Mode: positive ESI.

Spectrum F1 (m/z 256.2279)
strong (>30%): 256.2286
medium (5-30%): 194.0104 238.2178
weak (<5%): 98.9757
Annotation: The ion is C15H30NO2+. It comes off at 3.3 min.

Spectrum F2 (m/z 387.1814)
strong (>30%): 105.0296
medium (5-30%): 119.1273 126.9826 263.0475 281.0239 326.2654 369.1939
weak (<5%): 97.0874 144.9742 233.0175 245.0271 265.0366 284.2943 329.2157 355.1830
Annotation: Tentative composition C22H27O6+. A better scan would help confirm this. Much of the strong signal is not assigned to this ion. It comes off at 3.3 min.

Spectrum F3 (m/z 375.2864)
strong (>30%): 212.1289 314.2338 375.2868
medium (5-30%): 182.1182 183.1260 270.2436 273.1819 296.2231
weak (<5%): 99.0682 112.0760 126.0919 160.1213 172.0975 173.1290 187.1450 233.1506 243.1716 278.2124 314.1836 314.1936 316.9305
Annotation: Tentative composition C19H39N2O5+. This ion alone may not settle the call. (p = 0.52). It comes off at 3.3 min.
Fragment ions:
112.0760 = C6H10NO+
182.1182 = C10H16NO2+
270.2436 = C16H32NO2+
273.1819 = C13H25N2O4+
278.2124 = C17H28NO2+ (C2H11NO3 lost)
296.2231 = C17H30NO3+ (C2H9NO2 lost)
314.2338 = C17H32NO4+ (C2H7NO lost)
375.2868 = precursor

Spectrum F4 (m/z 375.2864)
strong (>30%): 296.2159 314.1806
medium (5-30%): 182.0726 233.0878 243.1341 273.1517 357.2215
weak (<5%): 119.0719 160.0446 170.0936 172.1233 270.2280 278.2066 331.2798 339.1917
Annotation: Tentative composition C19H39N2O5+. This ion alone may not settle the call. Much of the strong signal is not assigned to this ion. It comes off at 3.3 min.

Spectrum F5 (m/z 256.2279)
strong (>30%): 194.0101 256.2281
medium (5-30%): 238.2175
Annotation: The ion is C15H30NO2+. A better scan would help confirm this. It comes off at 3.4 min.

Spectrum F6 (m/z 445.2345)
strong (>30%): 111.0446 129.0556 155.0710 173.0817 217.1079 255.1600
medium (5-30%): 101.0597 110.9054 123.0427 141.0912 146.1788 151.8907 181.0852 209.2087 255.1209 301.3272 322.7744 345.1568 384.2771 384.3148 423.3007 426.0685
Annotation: Small ions: 173.0817 C8H13O4+, 155.0710 C8H11O3+, 129.0556 C6H9O3+, 111.0446 C6H7O2+. It comes off at 3.4 min.

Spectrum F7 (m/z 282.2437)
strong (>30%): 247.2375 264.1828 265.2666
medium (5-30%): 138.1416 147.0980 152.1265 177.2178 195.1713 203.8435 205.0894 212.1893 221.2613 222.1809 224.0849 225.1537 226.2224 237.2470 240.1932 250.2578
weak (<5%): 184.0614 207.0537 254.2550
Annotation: Tentative composition C17H32NO2+. Much of the strong signal is not assigned to this ion. It comes off at 3.4 min.

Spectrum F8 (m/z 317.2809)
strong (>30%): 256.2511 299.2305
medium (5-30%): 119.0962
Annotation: Ion C17H37N2O3+, likely [M+H]+ of C17H36N2O3; structure open. A better scan would help confirm this. (p = 0.78). It comes off at 3.4 min.
Chance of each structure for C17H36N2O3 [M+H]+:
6% O=C(CCCCCCCCCCCO)NCCCNCCO (in silico)
6% CCCCCCCCCC(O)CC(=O)NCCCNCCO (in silico)
88% something else

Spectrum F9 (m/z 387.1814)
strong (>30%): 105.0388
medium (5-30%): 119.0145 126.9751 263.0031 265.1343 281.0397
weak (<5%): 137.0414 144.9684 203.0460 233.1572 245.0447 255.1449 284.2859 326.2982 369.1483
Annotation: Tentative composition C22H27O6+. Much of the strong signal is not assigned to this ion. It comes off at 3.5 min.

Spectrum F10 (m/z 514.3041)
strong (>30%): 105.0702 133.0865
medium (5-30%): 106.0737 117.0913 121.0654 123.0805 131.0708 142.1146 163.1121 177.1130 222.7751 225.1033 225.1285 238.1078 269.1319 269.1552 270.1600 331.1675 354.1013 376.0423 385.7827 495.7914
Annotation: Small ions: 133.0865 C6H13O3+, 131.0708 C6H11O3+, 121.0654 C8H9O+, 117.0913 C6H13O2+, 105.0702 C8H9+. Commonly read as 133.0865 (polyethylene glycol unit), though other structures fit. It comes off at 3.5 min.

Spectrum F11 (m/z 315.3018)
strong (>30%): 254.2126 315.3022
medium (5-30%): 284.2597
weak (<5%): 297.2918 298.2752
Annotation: Neutral losses: CH5N to 284.2597. Ranked ion formulas (unconfirmed): C18H39N2O2+ (score 0.46, explains 37%). It comes off at 3.5 min.

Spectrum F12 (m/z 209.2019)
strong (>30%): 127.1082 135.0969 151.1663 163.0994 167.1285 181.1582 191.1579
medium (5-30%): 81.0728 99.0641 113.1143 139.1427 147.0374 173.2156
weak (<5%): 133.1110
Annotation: Tentative composition C13H25N2+. A better scan would help confirm this. Much of the strong signal is not assigned to this ion. It comes off at 3.5 min.

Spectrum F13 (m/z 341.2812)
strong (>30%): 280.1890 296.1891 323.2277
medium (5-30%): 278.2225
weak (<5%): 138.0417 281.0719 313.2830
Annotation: Tentative composition C19H37N2O3+. A better scan would help confirm this. Much of the strong signal is not assigned to this ion. It comes off at 3.5 min.

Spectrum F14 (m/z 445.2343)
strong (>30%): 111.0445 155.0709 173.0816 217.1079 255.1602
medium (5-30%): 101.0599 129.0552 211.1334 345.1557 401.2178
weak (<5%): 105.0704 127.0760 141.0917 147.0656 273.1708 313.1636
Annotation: Small ions: 155.0709 C8H11O3+, 129.0552 C6H9O3+, 111.0445 C6H7O2+, 101.0599 C5H9O2+. Ranked ion formulas (unconfirmed): C24H33N2O6+ (score 0.49, explains 84%). It comes off at 3.5 min.

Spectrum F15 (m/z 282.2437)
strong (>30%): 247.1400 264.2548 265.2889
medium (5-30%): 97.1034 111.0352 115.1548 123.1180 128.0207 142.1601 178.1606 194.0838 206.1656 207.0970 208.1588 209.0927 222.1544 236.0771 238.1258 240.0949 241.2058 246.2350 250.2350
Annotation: Tentative composition C17H32NO2+. Much of the strong signal is not assigned to this ion. It comes off at 3.6 min.

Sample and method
Source: Homo sapiens
Instrument: LTQ Orbitrap Velos
Treatment: SARS-CoV-2 infection (USA-WA1/2020)
Strain: HEK293T-ACE2
Material: cells
Time: 24 h
Study: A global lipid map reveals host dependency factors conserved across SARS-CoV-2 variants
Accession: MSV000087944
